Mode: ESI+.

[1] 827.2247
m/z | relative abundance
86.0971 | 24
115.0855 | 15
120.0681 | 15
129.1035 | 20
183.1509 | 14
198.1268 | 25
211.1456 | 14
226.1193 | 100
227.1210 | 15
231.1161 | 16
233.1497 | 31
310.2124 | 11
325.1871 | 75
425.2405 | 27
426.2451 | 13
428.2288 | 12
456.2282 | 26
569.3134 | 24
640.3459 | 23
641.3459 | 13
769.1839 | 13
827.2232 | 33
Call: By mass alone: 129.1035 C6H13N2O+, 86.0971 C5H12N+. Often a marker: 86.0971 (leucine or isoleucine immonium); isomers are possible. RT = 308 s

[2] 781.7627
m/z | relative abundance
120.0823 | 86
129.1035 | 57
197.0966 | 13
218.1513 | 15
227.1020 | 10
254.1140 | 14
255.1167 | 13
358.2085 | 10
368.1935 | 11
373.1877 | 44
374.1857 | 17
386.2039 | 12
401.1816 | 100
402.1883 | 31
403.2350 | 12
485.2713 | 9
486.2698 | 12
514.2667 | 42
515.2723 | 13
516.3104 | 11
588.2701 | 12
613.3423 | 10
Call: By mass alone: 129.1035 C6H13N2O+, 120.0823 C8H10N+. Often a marker: 120.0823 (phenylalanine immonium); isomers are possible. RT = 297 s

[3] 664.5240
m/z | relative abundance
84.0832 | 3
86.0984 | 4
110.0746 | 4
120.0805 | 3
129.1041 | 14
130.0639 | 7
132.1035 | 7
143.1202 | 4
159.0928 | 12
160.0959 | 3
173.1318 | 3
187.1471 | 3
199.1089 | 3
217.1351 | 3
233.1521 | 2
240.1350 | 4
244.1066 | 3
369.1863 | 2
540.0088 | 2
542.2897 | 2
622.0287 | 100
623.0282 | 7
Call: By mass alone: 159.0928 C10H11N2+, 132.1035 C6H14NO2+. RT = 290 s

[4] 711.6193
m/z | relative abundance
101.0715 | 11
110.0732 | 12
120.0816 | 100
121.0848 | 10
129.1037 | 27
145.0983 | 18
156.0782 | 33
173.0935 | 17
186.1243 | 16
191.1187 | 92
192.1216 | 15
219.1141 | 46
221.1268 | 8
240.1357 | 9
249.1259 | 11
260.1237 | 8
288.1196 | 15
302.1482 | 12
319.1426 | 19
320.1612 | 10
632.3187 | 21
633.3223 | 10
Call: By mass alone: 173.0935 C7H13N2O3+, 156.0782 C6H10N3O2+, 145.0983 C6H13N2O2+, 129.1037 C6H13N2O+, 120.0816 C8H10N+, 101.0715 C4H9N2O+. Often a marker: 120.0816 (phenylalanine immonium); isomers are possible. RT = 314 s

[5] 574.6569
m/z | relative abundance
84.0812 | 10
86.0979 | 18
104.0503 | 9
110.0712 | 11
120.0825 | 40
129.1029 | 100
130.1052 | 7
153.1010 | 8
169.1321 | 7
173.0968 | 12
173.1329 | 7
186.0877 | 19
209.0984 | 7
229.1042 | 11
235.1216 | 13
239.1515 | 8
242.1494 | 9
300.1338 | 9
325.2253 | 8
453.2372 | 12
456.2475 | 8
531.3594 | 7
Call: By mass alone: 129.1029 C6H13N2O+, 104.0503 C7H6N+, 84.0812 C5H10N+. RT = 274 s

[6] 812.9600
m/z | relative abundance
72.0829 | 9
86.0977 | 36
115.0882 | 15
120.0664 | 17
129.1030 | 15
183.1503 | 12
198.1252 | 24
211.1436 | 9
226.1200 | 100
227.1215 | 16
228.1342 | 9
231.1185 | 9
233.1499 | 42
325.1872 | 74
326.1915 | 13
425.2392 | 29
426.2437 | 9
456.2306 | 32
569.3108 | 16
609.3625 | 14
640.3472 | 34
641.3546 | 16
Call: By mass alone: 129.1030 C6H13N2O+, 120.0664 C4H10NO3+, 86.0977 C5H12N+. Often a marker: 86.0977 (leucine or isoleucine immonium); isomers are possible. RT = 337 s

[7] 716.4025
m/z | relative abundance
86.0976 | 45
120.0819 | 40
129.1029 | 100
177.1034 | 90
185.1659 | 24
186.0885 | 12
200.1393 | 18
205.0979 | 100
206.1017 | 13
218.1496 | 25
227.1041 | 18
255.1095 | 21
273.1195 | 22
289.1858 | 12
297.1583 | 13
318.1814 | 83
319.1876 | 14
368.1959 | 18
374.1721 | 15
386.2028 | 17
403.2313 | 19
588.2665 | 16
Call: By mass alone: 129.1029 C6H13N2O+, 120.0819 C8H10N+, 86.0976 C5H12N+. Often a marker: 120.0819 (phenylalanine immonium), 86.0976 (leucine or isoleucine immonium); isomers are possible. RT = 275 s

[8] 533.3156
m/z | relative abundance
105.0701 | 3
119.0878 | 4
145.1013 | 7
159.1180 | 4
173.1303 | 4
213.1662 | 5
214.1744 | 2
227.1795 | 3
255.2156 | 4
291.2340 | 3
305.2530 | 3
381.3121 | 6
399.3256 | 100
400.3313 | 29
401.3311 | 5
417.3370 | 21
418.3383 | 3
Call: The ion is C27H49O8S+. RT = 326 s

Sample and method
Source given for the study: food metagenome
Acquired on: maXis
Setting: solid material, frozen
Extract: ethanol-water (19:1)
Material: Tuna_canned_water_pack
Method: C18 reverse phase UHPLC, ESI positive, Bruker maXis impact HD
Title: GFOP - Food - Beverage - Data set 1
MassIVE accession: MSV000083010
